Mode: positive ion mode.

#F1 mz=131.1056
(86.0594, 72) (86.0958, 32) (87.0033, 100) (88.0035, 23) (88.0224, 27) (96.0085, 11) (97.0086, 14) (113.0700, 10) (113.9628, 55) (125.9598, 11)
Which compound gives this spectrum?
By mass alone: 86.0958 C5H12N+, 86.0594 C4H8NO+. Often a marker: 86.0958 (leucine or isoleucine immonium); isomers are possible. No confident formula. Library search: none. Elutes at 94 s.

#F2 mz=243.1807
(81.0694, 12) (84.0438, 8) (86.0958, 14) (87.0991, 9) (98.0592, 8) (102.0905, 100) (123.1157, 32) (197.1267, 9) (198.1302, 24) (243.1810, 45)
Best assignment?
By mass alone: 123.1157 C9H15+, 102.0905 C5H12NO+, 98.0592 C5H8NO+, 86.0958 C5H12N+, 84.0438 C4H6NO+, 81.0694 C6H9+. No confident formula. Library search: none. Elutes at 84 s.

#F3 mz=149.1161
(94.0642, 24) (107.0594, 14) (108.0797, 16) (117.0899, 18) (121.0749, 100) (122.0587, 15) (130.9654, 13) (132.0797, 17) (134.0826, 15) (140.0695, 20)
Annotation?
Ion formula probably C7H17O3+. Elutes at 93 s.

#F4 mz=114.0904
(79.0537, 2) [C6H7+] (83.0487, 1) [C5H7O+] (86.0594, 7) [C4H8NO+] (90.9470, 12) (91.0567, 5) (96.0800, 2) [C6H10N+] (97.0277, 1) (97.0640, 10) [C6H9O+] (108.9575, 4) (114.0904, 100) [C6H12NO+ (precursor)]
What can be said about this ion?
Ion formula C6H12NO+; adduct and structure open. Elutes at 91 s.
Ranked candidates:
0.30 Aminocaproic acid, NCCCCCC(=O)O as [M+H-H2O]+
0.12 Caprolactam, OC1=NCCCCC1 as [M+H]+
0.03 Leucine, CC(C)CC(N)C(=O)O as [M+H-H2O]+
0.55 something else

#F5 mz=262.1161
(85.0391, 11) [C3H5N2O+] (130.0640, 17) [C9H8N+] (132.0797, 32) [C9H10N+] (146.0589, 17) [C9H8NO+] (159.0905, 9) [C10H11N2+] (188.0690, 100) [C11H10NO2+] (205.0955, 29) [C11H13N2O2+] (216.1116, 23) [C12H14N3O+] (244.1060, 19) [C13H14N3O2+] (262.1164, 20) [C13H16N3O3+ (precursor)]
Best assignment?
Tentatively Glycyl-tryptophan, NCC(=O)NC(Cc1c[nH]c2ccccc12)C(=O)O or a related isomer (C13H15N3O3, [M+H]+). Likely class: Carboxylic acids and derivatives. Elutes at 90 s.
Ranked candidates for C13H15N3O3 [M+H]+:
0.68 Glycyl-tryptophan, NCC(=O)NC(Cc1c[nH]c2ccccc12)C(=O)O
0.32 something else

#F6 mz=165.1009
(82.0646, 3) [C5H8N+] (106.0643, 4) [C7H8N+] (120.0798, 10) [C8H10N+] (122.0954, 5) [C8H12N+] (124.0747, 2) [C7H10NO+] (137.1061, 10) [C8H13N2+] (148.0744, 3) [C9H10NO+] (148.1108, 22) (150.0776, 3) [C8H10N2O+•] (165.1009, 100) [C9H13N2O+ (precursor)]
Annotation?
Ion formula C9H13N2O+; adduct and structure open. Elutes at 97 s.

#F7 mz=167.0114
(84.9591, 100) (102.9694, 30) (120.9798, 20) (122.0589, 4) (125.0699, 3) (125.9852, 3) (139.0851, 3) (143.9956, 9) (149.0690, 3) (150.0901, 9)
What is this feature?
Reads as inorganic or metal-containing ion. Elutes at 87 s.

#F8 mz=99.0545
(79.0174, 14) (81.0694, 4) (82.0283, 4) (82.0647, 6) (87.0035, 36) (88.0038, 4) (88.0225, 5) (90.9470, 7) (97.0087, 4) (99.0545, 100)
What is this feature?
Ion formula C4H7N2O+; adduct and structure open. This scan alone may not settle the call. Elutes at 81 s.

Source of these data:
Organism: Homo sapiens
Instrument: Q Exactive
Study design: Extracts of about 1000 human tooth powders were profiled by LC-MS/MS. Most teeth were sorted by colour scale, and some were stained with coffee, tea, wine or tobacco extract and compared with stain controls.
Clinical group: no disease reported
Material: tooth powder
Method: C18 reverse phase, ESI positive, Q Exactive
Extract: methanol-water (1:1)
Study: phase2 1000 teeth
